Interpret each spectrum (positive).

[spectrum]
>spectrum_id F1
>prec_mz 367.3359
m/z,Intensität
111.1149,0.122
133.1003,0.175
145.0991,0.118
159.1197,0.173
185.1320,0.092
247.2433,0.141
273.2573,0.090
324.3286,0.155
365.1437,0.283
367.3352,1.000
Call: Ion formula C27H43+; adduct and structure open. This scan alone may not settle the call. Observed at 474 s.

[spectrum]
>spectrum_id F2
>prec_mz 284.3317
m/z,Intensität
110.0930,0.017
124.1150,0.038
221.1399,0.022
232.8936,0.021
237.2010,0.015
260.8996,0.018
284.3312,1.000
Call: Ion formula probably C19H42N+. Observed at 479 s.

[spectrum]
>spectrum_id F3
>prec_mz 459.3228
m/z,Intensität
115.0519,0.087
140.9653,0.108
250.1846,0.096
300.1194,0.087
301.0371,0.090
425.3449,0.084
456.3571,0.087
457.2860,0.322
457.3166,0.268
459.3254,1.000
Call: Ion formula probably C30H44NaO2+. This ion alone may not settle the call. Observed at 481 s.

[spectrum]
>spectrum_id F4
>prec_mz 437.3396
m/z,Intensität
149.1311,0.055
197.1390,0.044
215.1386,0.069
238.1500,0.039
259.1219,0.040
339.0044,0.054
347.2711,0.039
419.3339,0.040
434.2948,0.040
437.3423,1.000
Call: Ion formula probably C30H45O2+. This scan alone may not settle the call. Observed at 482 s.

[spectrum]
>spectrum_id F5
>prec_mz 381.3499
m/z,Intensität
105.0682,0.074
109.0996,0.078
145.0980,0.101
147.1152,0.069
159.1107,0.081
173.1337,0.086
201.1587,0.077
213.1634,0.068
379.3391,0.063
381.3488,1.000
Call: Ion formula probably C28H45+. This scan alone may not settle the call. Observed at 489 s.

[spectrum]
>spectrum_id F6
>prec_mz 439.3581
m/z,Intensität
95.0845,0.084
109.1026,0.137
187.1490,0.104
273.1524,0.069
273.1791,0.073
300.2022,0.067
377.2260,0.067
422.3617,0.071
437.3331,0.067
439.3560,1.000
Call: Ion formula probably C30H47O2+. This scan alone may not settle the call. Observed at 497 s.

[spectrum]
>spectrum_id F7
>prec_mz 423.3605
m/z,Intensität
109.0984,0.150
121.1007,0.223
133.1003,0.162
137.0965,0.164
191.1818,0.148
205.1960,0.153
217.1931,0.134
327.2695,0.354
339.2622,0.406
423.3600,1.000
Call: Ion formula probably C30H47O+. This scan alone may not settle the call. Observed at 503 s.

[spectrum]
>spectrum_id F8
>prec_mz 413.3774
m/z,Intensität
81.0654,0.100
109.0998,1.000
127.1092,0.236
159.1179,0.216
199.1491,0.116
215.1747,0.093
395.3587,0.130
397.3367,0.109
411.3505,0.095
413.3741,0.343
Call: Ion formula probably C29H49O+. Observed at 505 s.

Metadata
Sample origin: Homo sapiens
Mass spectrometer: maXis impact HD
Preparation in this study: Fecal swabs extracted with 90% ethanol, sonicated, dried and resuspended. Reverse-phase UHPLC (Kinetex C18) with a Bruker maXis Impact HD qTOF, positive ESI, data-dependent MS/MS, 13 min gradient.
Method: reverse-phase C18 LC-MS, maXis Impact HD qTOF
Extract: 90% ethanol-water
Material: stool (fecal swab)
Study: American Gut Phase 1 - Metabolomics
